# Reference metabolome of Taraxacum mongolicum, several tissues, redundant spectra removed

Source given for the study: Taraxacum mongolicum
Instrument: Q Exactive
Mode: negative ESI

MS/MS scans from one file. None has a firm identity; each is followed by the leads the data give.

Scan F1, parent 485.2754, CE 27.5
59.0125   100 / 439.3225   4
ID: Tentative composition C25H41O9-.

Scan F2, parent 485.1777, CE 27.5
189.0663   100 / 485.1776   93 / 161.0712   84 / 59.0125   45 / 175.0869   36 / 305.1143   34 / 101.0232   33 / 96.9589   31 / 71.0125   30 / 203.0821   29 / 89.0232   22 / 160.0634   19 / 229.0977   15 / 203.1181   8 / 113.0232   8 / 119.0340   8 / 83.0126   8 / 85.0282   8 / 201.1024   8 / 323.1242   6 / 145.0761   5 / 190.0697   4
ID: Precursor loses C6H12O6 to 305.1143. Small ions: 160.0634 C7H6N5-.

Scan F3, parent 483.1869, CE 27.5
261.1129   100 "C15H17O4-" / 59.0125   40 / 217.1229   34 "C14H17O2-" / 163.0754   22 / 262.1161   9 / 173.1326   8 / 303.1233   5 / 113.0233   4 / 101.0230   4 / 71.0124   4 / 199.1116   4 / 97.0283   3 / 275.1283   3 / 85.0281   3 / 89.0232   3 / 119.0336   3 / 148.0515   3 / 111.0439   3 / 93.0332   3 / 96.9588   2 / 135.0806   2 / 218.1256   2
ID: Likely formula C21H28O9 ([M+CH3COO]-, ion C23H31O11-). (p = 0.84)

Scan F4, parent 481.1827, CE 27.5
257.1293   100 "C15H17N2O2-" / 463.1717   54 / 481.1819   30 "C22H29N2O10- precursor" / 229.1339   26 / 239.1184   19 / 215.1190   18 "C13H15N2O-" / 227.1188   16 "C14H15N2O-" / 256.1218   15 "C15H16N2O2-•" / 59.0126   13 / 259.1091   11 "C14H15N2O3-" / 419.1831   11 "C21H27N2O7- (CH2O3 lost)" / 71.0124   10 / 301.1176   10 "C13H19NO7-•" / 87.0076   8 / 258.1323   8 / 101.0233   7 / 464.1759   7 / 132.0444   6 / 213.1031   6 "C13H13N2O-" / 89.0232   6 / 96.9591   4 / 226.1114   4
ID: Tentative composition C22H29N2O10-. (p = 0.75)

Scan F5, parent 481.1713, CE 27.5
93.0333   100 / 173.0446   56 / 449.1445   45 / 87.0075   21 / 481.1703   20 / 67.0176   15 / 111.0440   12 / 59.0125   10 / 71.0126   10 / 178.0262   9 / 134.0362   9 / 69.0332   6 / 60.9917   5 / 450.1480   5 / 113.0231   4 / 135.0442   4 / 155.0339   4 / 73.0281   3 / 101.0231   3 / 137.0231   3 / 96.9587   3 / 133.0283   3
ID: Tentative composition C23H29O11-. This spectrum alone may not be enough to confirm it.

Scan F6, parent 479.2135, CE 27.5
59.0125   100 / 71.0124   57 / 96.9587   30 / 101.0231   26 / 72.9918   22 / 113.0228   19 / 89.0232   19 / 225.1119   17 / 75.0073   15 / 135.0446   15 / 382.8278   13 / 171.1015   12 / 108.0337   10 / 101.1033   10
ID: Tentative composition C21H35O12-. This spectrum alone may not be enough to confirm it.

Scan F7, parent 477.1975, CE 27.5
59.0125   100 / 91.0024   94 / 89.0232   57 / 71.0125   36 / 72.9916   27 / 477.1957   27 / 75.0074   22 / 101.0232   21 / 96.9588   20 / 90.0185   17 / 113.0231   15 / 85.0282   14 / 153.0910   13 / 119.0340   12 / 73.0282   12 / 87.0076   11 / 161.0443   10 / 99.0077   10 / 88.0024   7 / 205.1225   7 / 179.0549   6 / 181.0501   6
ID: Likely formula C21H34O12 ([M-H]-, ion C21H33O12-).

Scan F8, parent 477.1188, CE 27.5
459.1083   100 "C26H19O8- (H2O lost)" / 447.1083   62 "C25H19O8- (CH2O lost)" / 429.0592   40 / 417.0613   33 "C23H13O8- (C3H8O lost)" / 401.0668   32 "C23H13O7- (C3H8O2 lost)" / 477.1196   29 "C26H21O9- precursor" / 413.0666   21 "C24H13O7- (C2H8O2 lost)" / 297.0404   20 "C16H9O6- (C10H12O3 lost)" / 444.0854   19 "C25H16O8-•" / 96.9589   17 / 432.0844   16 / 389.0664   16 "C22H13O7- (C4H8O2 lost)" / 460.1119   15 / 59.0125   14 / 428.0903   13 "C25H16O7-•" / 298.0470   12 / 151.0027   9 / 448.1114   8 / 373.0712   7 / 414.0736   7 / 385.0716   7 "C23H13O6- (C3H8O3 lost)" / 309.2070   6
ID: Tentative composition C26H21O9-. (p = 0.80).
Candidates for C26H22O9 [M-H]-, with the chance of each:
  COc1cc(C2Oc3c(OC)cc(-c4cc(=O)c5c(O)cccc5o4)cc3OC2CO)ccc1O: 10%
  COc1cc(C2Oc3cc(-c4cc(=O)c5c(O)cccc5o4)cc(OC)c3OC2CO)ccc1O: 7%
  COc1ccc(C2Oc3c(O)ccc(-c4cc(=O)c5c(O)cc(O)cc5o4)c3C2CO)cc1OC (in silico): 4%
  something else: 79%

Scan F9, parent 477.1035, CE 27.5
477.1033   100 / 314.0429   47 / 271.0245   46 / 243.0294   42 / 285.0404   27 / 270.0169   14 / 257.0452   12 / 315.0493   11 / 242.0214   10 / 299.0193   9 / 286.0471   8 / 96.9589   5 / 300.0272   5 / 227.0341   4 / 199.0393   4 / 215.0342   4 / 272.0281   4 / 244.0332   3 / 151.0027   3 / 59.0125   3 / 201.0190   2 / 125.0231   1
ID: Tentatively Isorhamnetin-3-O-glucoside, COc1cc(-c2oc3cc(O)cc(O)c3c(=O)c2OC2OC(CO)C(O)C(O)C2O)ccc1O or a related isomer (C22H22O12, [M-H]-).

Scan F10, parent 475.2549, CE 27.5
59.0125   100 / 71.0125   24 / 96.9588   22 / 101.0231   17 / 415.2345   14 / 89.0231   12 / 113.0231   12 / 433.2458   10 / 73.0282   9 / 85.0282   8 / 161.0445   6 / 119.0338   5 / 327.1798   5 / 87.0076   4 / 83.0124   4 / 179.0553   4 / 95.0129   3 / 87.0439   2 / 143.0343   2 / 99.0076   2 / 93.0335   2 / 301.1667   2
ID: Precursor loses C2H2O to 433.2458, C2H4O2 to 415.2345.

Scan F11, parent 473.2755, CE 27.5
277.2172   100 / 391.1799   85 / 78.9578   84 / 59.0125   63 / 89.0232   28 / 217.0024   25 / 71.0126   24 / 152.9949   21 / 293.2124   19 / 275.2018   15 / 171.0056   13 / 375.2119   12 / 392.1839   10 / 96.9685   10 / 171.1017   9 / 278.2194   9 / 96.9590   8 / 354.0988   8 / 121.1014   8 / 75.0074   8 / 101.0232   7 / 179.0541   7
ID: Tentative composition C24H41O9-.

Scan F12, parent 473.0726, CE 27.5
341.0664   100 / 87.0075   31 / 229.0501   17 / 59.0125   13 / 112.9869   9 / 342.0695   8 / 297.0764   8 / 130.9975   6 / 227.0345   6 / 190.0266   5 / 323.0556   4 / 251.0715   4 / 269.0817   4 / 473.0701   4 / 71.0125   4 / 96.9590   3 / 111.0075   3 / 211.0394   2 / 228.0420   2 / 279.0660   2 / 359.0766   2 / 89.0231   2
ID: Likely formula C22H18O12 ([M-H]-, ion C22H17O12-).

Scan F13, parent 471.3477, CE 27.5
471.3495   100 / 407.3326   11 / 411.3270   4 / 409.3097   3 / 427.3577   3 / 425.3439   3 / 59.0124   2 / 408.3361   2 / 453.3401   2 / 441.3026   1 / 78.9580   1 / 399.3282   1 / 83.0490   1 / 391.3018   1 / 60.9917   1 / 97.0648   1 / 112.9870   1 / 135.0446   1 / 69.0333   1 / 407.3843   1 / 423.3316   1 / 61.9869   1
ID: Precursor loses CH2O2 to 425.3439, C2H4O2 to 411.3270, CH2O2 + H2O to 407.3326.

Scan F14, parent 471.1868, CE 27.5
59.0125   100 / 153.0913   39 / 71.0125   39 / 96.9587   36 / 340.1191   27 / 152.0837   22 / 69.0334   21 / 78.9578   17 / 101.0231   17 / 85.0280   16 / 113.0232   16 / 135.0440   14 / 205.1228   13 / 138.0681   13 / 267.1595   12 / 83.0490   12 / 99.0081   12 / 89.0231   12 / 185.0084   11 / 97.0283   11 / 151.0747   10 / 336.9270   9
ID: The ion is C22H31O11-.

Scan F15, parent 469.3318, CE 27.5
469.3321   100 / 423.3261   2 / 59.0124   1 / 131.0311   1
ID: The ion is C30H45O4-.

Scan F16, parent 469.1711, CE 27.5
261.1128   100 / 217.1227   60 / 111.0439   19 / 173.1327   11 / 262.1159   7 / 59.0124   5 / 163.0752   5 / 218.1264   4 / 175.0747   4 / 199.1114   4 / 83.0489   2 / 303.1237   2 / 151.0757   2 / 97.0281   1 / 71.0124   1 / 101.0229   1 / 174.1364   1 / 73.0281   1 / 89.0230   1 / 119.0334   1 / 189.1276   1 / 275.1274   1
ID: The ion is C22H29O11-.

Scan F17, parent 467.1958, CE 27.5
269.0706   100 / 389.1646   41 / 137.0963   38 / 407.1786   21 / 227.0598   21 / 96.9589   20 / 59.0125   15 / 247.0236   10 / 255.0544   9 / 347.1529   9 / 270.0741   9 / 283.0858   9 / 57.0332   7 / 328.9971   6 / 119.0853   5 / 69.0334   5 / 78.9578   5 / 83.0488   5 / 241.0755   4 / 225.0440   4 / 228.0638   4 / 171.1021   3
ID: Reads as metal adduct ion. (p = 0.53)

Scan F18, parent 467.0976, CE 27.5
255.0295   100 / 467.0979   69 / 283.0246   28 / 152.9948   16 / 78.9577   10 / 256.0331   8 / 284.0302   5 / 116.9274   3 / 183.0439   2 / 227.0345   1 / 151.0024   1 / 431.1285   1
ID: Likely formula C24H20O10 ([M-H]-, ion C24H19O10-). (p = 0.71)

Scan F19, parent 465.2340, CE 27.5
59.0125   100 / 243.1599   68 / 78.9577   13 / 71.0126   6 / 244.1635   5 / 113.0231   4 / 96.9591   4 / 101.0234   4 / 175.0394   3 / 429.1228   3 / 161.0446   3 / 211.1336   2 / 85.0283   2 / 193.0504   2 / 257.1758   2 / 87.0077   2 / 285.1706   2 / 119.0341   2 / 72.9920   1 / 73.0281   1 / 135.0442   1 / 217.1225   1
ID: The ion is C21H37O11-.

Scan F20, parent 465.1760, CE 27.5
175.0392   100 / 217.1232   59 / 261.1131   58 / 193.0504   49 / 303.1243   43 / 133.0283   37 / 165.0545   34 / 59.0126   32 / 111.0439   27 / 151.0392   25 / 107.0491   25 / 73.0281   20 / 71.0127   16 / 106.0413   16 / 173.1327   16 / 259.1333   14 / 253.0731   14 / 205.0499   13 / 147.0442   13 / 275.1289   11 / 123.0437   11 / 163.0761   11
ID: Likely formula C23H30O10 ([M-H]-, ion C23H29O10-).

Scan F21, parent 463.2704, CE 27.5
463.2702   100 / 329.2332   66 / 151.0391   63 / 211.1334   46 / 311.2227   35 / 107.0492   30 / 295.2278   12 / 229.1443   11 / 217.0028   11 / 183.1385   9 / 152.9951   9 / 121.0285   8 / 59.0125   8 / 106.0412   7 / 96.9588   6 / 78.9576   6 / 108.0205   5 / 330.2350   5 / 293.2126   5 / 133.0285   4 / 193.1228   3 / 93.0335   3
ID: Tentative composition C26H39O7-.

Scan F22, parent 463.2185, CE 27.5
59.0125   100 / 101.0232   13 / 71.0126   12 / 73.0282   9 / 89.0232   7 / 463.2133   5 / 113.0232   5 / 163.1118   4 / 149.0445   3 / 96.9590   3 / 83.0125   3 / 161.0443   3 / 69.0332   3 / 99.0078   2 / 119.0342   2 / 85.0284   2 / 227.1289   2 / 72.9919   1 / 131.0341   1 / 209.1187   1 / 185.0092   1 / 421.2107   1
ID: Tentative composition C21H35O11-. This spectrum alone may not be enough to confirm it.
